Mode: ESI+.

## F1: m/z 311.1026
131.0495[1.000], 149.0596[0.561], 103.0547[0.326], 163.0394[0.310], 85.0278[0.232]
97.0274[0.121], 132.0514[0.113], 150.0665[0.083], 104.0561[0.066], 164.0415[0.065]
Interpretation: Tentative composition C15H17O7+. The selected precursor is its M+2 isotope peak. (p = 0.72). RT 7.9 min.

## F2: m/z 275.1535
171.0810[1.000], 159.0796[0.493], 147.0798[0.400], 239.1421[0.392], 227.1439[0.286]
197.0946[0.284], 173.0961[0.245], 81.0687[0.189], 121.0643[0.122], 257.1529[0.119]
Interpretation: Likely calcium adduct ion: CaC12H27O4+. (p = 0.57). RT 9.9 min.

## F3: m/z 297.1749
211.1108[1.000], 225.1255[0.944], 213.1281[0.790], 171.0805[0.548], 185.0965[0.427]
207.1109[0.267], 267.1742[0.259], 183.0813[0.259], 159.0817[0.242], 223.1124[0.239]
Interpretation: Likely calcium adduct ion: CaC13H27N3O2+. (p = 0.58). RT 10.2 min.

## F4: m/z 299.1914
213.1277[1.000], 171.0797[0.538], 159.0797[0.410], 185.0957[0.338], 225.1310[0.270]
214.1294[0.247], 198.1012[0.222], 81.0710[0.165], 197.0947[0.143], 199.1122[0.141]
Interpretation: Likely calcium adduct ion: CaC15H31O3+. (p = 0.53). RT 10.4 min.

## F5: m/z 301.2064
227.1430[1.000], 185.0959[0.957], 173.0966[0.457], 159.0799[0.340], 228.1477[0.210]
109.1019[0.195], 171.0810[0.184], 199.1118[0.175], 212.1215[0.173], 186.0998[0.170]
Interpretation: Likely calcium adduct ion: CaC18H31N+. (p = 0.57). RT 11.6 min.

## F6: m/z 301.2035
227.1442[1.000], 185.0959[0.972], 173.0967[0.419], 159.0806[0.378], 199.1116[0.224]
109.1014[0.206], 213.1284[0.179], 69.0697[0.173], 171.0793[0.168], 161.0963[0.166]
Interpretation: Likely calcium adduct ion: CaC18H31N+. (p = 0.57). RT 12.1 min.

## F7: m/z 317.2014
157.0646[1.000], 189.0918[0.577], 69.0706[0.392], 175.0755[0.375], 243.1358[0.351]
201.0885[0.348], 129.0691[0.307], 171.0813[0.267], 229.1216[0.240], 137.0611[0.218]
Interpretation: Likely calcium adduct ion: CaC11H32N3O3Na+. (p = 0.64). RT 12.6 min.

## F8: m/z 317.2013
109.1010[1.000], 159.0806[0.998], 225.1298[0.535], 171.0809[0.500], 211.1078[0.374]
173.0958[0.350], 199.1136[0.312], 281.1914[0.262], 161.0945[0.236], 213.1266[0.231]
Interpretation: Likely calcium adduct ion: CaC13H31N3O3+. (p = 0.56). RT 13.8 min.

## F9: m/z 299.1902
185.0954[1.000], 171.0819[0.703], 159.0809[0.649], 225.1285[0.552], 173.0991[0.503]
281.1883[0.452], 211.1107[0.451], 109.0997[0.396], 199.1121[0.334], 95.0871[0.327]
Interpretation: Likely calcium adduct ion: CaC15H31O3+. (p = 0.53). RT 14.1 min.

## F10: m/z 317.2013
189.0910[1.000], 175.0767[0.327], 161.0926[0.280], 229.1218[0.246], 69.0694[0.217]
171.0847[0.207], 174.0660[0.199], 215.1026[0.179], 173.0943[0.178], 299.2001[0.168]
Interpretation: Likely calcium adduct ion: CaC15H33O4+. (p = 0.56). RT 16.3 min.

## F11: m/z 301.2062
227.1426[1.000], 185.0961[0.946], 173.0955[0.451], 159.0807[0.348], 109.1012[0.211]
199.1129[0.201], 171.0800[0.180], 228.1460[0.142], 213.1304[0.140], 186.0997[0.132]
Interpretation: Likely calcium adduct ion: CaC18H31N+. (p = 0.57). RT 19.9 min.

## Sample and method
Sample origin: Eremophila phyllopoda
Acquired on: micrOTOF-Q II
Preparation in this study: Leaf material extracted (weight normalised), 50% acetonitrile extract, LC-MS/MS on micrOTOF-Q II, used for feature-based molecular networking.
Study design: Leaf extracts of 291 species and subspecies of the plant tribe Myoporeae, mainly Eremophila, were profiled by untargeted LC-MS/MS to build a molecular network of chemical diversity. Samples are grouped by phylogenetic clade, leaf traits, pollination, distribution and traditional use. Pooled QC samples are included.
Phylogenetic clade: h11
Material: leaf extract
Setting: eremean
Title: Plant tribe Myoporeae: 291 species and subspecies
Tags: Eremophila, Scrophulariaceae, Myoporeae, diterpenoid, serrulatane, viscidane
